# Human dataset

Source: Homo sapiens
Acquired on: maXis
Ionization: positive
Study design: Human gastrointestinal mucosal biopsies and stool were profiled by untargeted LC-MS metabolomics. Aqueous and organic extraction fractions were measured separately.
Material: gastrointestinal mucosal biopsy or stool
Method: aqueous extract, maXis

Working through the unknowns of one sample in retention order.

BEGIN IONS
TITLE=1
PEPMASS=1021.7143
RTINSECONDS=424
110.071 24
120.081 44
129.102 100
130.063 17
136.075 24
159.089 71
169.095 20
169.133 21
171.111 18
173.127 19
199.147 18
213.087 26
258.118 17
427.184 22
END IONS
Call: Low-mass fragments fit 120.081 C8H10N+. Commonly read as 120.081 (phenylalanine immonium), though other structures fit.

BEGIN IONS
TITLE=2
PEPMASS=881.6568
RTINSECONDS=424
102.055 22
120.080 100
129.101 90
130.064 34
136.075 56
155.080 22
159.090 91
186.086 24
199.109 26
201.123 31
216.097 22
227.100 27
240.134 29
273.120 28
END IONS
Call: Low-mass fragments fit 102.055 C4H8NO2+.

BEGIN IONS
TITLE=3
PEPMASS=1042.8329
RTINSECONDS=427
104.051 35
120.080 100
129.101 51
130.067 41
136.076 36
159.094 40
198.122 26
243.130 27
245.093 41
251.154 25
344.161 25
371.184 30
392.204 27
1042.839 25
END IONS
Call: Low-mass fragments fit 136.076 C8H10NO+, 120.080 C8H10N+. Commonly read as 136.076 (tyrosine immonium), 120.080 (phenylalanine immonium), though other structures fit.

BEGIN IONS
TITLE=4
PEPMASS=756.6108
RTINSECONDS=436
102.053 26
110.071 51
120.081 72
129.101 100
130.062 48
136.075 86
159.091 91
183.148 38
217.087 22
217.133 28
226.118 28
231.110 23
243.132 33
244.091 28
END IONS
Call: Low-mass fragments fit 120.081 C8H10N+, 102.053 C4H8NO2+. Commonly read as 120.081 (phenylalanine immonium), though other structures fit.

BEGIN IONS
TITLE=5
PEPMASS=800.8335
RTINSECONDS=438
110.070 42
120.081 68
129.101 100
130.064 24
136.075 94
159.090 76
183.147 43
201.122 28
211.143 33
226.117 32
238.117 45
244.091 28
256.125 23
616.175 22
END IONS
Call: Low-mass fragments fit 120.081 C8H10N+. Commonly read as 120.081 (phenylalanine immonium), though other structures fit.

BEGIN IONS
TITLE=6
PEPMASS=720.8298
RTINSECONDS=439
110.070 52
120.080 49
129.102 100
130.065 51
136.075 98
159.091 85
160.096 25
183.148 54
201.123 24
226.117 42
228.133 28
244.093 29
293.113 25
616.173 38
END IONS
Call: Low-mass fragments fit 130.065 C9H8N+. Commonly read as 130.065 (indole methylene), though other structures fit.

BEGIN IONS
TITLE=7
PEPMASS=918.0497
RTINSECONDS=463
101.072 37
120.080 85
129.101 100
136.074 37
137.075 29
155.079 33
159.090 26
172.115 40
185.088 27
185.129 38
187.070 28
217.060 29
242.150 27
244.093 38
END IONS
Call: Low-mass fragments fit 120.080 C8H10N+, 101.072 C4H9N2O+. Commonly read as 120.080 (phenylalanine immonium), though other structures fit.

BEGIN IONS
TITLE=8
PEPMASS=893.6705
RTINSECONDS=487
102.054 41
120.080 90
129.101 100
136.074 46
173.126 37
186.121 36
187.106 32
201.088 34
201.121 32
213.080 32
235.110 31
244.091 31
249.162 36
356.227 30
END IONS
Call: Low-mass fragments fit 120.080 C8H10N+, 102.054 C4H8NO2+. Commonly read as 120.080 (phenylalanine immonium), though other structures fit.

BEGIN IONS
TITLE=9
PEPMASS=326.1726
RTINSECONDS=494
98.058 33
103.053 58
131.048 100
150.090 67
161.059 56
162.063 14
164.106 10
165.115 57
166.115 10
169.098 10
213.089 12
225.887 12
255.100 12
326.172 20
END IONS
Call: Likely formula C20H23NO3 ([M+H]+, ion C20H24NO3+). This scan alone may not settle the call.
Candidates for C20H23NO3 [M+H]+, with the chance of each: CCOC(CNC(=O)C=Cc1ccccc1)c1ccc(OC)cc1 0.32 | other 0.68
Fragment ions: 326.172 C20H24NO3+ (precursor) | 255.100 C16H15O3+ loss of C4H9N | 213.089 C14H13O2+ | 164.106 C10H14NO+ | 161.059 C10H9O2+ | 150.090 C9H12NO+ | 131.048 C9H7O+ | 103.053 C8H7+ | 98.058 C5H8NO+

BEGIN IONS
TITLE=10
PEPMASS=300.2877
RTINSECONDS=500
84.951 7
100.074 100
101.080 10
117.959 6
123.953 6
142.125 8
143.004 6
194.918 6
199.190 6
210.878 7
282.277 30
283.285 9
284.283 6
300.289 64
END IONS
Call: Likely formula C18H37NO2 ([M+H]+, ion C18H38NO2+). Some main peaks are unassigned, so the spectrum may be mixed.

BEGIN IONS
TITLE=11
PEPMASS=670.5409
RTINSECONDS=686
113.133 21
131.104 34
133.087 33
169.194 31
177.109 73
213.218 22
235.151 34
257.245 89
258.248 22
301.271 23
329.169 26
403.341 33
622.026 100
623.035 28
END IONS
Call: Low-mass fragments fit 169.194 C12H25+, 113.133 C8H17+.

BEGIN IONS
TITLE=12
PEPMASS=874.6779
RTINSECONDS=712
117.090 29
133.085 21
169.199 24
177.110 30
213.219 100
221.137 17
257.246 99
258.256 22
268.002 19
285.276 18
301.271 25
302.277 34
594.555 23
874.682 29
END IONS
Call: Unknown.

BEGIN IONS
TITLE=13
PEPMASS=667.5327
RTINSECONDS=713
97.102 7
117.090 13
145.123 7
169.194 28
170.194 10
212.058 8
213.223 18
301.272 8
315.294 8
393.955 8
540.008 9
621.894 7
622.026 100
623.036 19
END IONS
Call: Low-mass fragments fit 169.194 C12H25+, 145.123 C8H17O2+, 97.102 C7H13+.

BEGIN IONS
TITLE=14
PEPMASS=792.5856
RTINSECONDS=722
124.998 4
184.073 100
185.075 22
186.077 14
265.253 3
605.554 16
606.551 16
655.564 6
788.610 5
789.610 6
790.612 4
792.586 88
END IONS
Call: Tentatively the lipid PC O-38:6 (C46H82NO7P, [M+H]+). This scan alone may not settle the call.
Fragment ions: 792.586 C46H83NO7P+ (precursor) | 655.564 C43H75O4+ | 184.073 C5H15NO4P+ | 124.998 C2H6O4P+

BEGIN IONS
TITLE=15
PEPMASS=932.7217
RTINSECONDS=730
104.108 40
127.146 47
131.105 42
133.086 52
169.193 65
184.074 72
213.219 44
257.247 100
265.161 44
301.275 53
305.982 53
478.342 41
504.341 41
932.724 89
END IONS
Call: Low-mass fragments fit 169.193 C12H25+, 127.146 C9H19+, 104.108 C5H14NO+. Commonly read as 104.108 (choline), though other structures fit.
